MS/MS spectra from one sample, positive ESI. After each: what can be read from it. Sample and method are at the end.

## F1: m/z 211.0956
70-100%: m/z 165.055 [C9H9O3+]
10-30%: m/z 109.026,124.051,137.054,163.073,166.058
0-10%: m/z 97.064 [C6H9O+],105.029,109.100 [C8H13+],121.097,122.035,122.059,133.097,135.114,149.053,165.089 [C10H13O2+],165.107,195.101
-> Likely formula C11H14O4 ([M+H]+, ion C11H15O4+). Elutes at 3.0 min.
Candidates for C11H14O4 [M+H]+, with the chance of each: Ethyl 2,4-dihydroxy-3,6-dimethylbenzoate, CCOC(=O)c1c(C)cc(O)c(C)c1O 13% | something else 87%

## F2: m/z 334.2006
70-100%: m/z 316.190 [C19H26NO3+]
10-30%: m/z 317.195,334.200 [precursor]
0-10%: m/z 99.044,105.036,109.032,109.046,119.086,147.028,196.033,218.003,241.086,272.156,273.175,274.087,279.164,287.191,317.136
-> Likely formula C19H27NO4 ([M+H]+, ion C19H28NO4+). This scan alone may not settle the call. Elutes at 3.1 min.

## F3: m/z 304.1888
70-100%: m/z 286.182 [C18H24NO2+]
30-70%: m/z 304.191 [precursor]
10-30%: m/z 287.182
0-10%: m/z 105.071 [C8H9+],124.072,133.106,140.079,166.120,184.069,191.047,194.022,199.110 [C14H15O+],203.175,209.076,210.146,215.038,231.099,296.085
-> Ion formula C18H26NO3+; adduct and structure open. This scan alone may not settle the call. Elutes at 3.3 min.

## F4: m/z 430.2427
70-100%: m/z 216.122 [C10H18NO4+]
30-70%: m/z 159.065 [C7H11O4+ from *CCOC(=O)CCC(=O)OC]
10-30%: m/z 123.115,217.124
0-10%: m/z 102.091 [C5H12NO+],115.036,153.126,159.100,160.067,171.045,176.093,213.133,225.049,239.083,242.138 [C12H20NO4+],281.124,302.103,430.244 [precursor]
-> [M+H]+ of C21H35NO8, probably COC(=O)CCC(=O)OCCN1C(C)(C)CC(OC(=O)CCC(=O)OC)CC1(C)C. Elutes at 3.3 min.
Candidates for C21H35NO8 [M+H]+, with the chance of each: COC(=O)CCC(=O)OCCN1C(C)(C)CC(OC(=O)CCC(=O)OC)CC1(C)C 74% | something else 26%

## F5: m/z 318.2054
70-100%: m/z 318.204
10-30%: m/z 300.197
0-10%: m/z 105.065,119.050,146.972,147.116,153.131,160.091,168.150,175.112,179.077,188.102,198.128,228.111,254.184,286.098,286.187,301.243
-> Tentative composition C19H28NO3+. Elutes at 3.3 min.

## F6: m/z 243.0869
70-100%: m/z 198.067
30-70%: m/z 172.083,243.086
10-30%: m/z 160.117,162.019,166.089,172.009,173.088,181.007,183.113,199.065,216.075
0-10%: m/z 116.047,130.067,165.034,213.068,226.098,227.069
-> Likely formula C12H10N4O2 ([M+H]+, ion C12H11N4O2+). Elutes at 3.4 min.

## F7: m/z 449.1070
70-100%: m/z 287.054 [C15H11O6+]
30-70%: m/z 303.048 [C15H11O7+]
10-30%: m/z 170.103,177.009,187.108,203.152,206.971,213.129,235.078,235.097 [C13H15O4+],249.114 [C14H17O4+],287.018,288.051,298.098,311.180,365.044,370.049,402.300
-> Tentative composition C21H21O11+. Class: Flavonoids. Elutes at 3.4 min.

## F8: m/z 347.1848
70-100%: m/z 283.168 [C19H23O2+]
30-70%: m/z 225.127 [C16H17O+]
10-30%: m/z 147.118 [C11H15+],183.079 [C13H11O+],189.090 [C12H13O2+],193.099,197.096 [C14H13O+],201.091 [C13H13O2+],203.105 [C13H15O2+],207.122 [C9H19O5+],215.109,265.157 [C19H21O+],284.175,316.184,329.177 [C20H25O4+]
0-10%: m/z 227.104,253.118,311.161 [C20H23O3+]
-> Likely formula C20H26O5 ([M+H]+, ion C20H27O5+). Elutes at 3.5 min.

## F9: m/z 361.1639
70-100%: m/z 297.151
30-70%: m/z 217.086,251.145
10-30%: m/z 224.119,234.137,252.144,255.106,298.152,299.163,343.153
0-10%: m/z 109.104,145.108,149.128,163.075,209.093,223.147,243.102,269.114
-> Likely formula C20H24O6 ([M+H]+, ion C20H25O6+). Elutes at 3.6 min.

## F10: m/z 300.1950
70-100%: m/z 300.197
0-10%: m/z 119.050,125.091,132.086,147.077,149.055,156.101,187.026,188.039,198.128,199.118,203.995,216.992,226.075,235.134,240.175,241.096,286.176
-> Tentative composition C19H26NO2+. Elutes at 3.7 min.

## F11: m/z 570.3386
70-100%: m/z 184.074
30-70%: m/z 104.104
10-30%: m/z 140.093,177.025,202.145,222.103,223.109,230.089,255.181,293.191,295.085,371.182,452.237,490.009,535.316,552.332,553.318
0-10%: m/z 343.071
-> Neutral losses: H2O to 552.332. Elutes at 3.8 min.

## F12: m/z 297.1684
70-100%: m/z 233.153 [C15H21O2+]
30-70%: m/z 215.140
10-30%: m/z 119.085 [C9H11+],121.100 [C9H13+],159.080 [C11H11O+],171.117 [C13H15+],173.131,191.144 [C13H19O+],234.157
0-10%: m/z 105.071,106.075,145.101 [C11H13+],152.038,162.053,191.002,195.113,202.143,255.147
-> Likely formula C16H24O5 ([M+H]+, ion C16H25O5+). Elutes at 3.9 min.

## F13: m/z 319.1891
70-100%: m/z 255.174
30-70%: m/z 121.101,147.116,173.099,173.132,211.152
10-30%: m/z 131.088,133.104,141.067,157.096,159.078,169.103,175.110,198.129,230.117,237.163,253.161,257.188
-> Likely formula C19H26O4 ([M+H]+, ion C19H27O4+). Much of the strong signal is not assigned to this ion. Elutes at 4.1 min.

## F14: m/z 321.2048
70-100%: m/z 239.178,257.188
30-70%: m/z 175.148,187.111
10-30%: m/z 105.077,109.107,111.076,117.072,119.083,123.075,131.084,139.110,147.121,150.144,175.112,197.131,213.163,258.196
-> Ion formula C19H29O4+; adduct and structure open. Much of the strong signal is not assigned to this ion. Elutes at 4.2 min.

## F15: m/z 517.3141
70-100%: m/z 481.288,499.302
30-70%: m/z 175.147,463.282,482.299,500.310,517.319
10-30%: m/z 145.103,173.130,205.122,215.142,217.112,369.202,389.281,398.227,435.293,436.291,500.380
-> Tentative composition C30H45O7+. Elutes at 4.2 min.

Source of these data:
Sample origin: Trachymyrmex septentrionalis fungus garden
MS platform: maXis
Method: reverse phase C18, ESI positive, maXis Q-TOF
Material: fungus garden
Extract: dichloromethane-methanol 2:1
Latitude and longitude as deposited: 34.58 N, 78.45 W
Title: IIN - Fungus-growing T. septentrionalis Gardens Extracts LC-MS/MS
Tags: Trachymyrmex septentrionalis, Fungus-growing ants
